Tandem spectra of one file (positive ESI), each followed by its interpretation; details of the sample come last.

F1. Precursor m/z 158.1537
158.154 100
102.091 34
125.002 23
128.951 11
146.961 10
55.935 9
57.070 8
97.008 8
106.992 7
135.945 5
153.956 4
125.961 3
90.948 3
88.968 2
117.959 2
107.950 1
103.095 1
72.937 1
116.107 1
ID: Likely formula C9H19NO ([M+H]+, ion C9H20NO+). Retention 4.6 min.

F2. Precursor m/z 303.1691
303.169 100 C17H23N2O3+ precursor
243.149 84 C15H19N2O+
166.086 16 C9H12NO2+
244.152 8
180.102 6 C10H14NO2+
148.075 5 C9H10NO+
230.141 5
124.076 5 C7H10NO+
285.159 4 C17H21N2O2+
137.059 4 C8H9O2+
226.123 2
81.070 2
215.119 2
287.138 2
288.142 2
ID: Tentatively CCC1=C(C)C(=O)NC1=Cc1[nH]c(C)c(CCC(=O)O)c1C or a related isomer (C17H22N2O3, [M+H]+). Likely class: Tetrapyrroles and derivatives. Retention 4.6 min.
Chance of each structure for C17H22N2O3 [M+H]+: CCC1=C(C)C(=O)NC1=Cc1[nH]c(C)c(CCC(=O)O)c1C (29%); CCC1=C(CC)C(=Cc2[nH]cc(CCC(=O)O)c2C)NC1=O (5%); CCC1=C(C)C(=O)NC1=Cc1cc(C)c(CCCC(=O)O)[nH]1 (4%); not listed (62%)

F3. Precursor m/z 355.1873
252.065 100
159.117 98 C12H15+
308.127 94
355.187 73 C20H28NaO4+ precursor
81.070 72 C6H9+
309.131 64
105.070 60 C8H9+
95.085 59 C7H11+
145.101 58 C11H13+
107.086 58 C8H11+
337.252 57
173.133 56 C13H17+
253.069 56
199.149 55 C15H19+
121.101 52 C9H13+
337.178 50 C20H26NaO3+
161.133 49 C12H17+
147.117 49 C11H15+
119.086 49 C9H11+
133.101 48 C10H13+
131.085 47 C10H11+
213.164 44 C16H21+
ID: Likely formula C20H28O4 ([M+Na]+, ion C20H28NaO4+). Retention 4.6 min.

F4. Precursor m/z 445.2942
427.329 100
445.297 64 C27H41O5+ precursor
109.101 42 C8H13+
409.269 40
427.277 32
95.086 29 C7H11+
159.117 28 C12H15+
69.070 26 C5H9+
81.070 24 C6H9+
121.101 24 C9H13+
93.070 23 C7H9+
107.085 23 C8H11+
149.133 22 C11H17+
381.279 22 C26H37O2+
145.101 21 C11H13+
97.101 21 C7H13+
391.260 20
147.117 19 C11H15+
399.290 19 C26H39O3+
285.184 19 C19H25O2+
201.128 19 C14H17O+
135.116 18 C10H15+
ID: The ion is C27H41O5+. Retention 4.8 min.

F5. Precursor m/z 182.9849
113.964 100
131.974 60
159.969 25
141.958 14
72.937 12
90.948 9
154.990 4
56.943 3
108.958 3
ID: Reads as inorganic or metal-containing ion. Retention 4.7 min.

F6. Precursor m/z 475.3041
109.101 100 C8H13+
95.085 85 C7H11+
439.278 66
107.086 66 C8H11+
123.117 62 C9H15+
121.101 60 C9H13+
81.070 59 C6H9+
105.070 51 C8H9+
135.117 49 C10H15+
69.070 46 C5H9+
149.096 46 C10H13O+
147.117 43 C11H15+
161.132 41 C12H17+
159.117 40 C12H15+
411.290 39 C27H39O3+
421.273 38 C28H37O3+
119.085 36 C9H11+
145.101 36 C11H13+
133.101 36 C10H13+
85.065 35 C5H9O+
93.070 35 C7H9+
457.339 25
ID: Ion formula probably C28H43O6+. Retention 4.7 min.
Chance of each structure for C28H42O6 [M+H]+: COC1CC2C3(C)CCC4C(C)(C)CCCC4(C)C3CC(OC(C)=O)C2(C)C2=C1C(O)OC2=O (8%); 12-O-acetyl-16-O-methylhyrtiolide, COC1CC2C3(C)CCC4C(C)(C)CCCC4(C)C3CC(OC(C)=O)C2(C)C2=C1C(=O)OC2O (6%); not listed (86%)

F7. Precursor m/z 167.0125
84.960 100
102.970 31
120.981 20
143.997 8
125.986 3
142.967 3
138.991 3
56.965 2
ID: Reads as inorganic or metal-containing ion. Retention 4.7 min.

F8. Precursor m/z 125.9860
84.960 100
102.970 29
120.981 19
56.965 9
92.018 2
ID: Probably not a sample metabolite as such: calcium adduct ion, CaC3H4NO2+. Retention 4.5 min.

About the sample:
Organism or sample type: Rattus norvegicus
Mass spectrometer: maXis
Preparation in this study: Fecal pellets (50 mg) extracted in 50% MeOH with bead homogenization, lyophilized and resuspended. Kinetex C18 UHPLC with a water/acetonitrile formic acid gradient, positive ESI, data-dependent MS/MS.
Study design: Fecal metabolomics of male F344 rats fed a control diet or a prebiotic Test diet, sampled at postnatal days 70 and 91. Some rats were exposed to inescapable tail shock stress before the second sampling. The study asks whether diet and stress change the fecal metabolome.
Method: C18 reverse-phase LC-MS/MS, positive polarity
Material: feces
Dataset: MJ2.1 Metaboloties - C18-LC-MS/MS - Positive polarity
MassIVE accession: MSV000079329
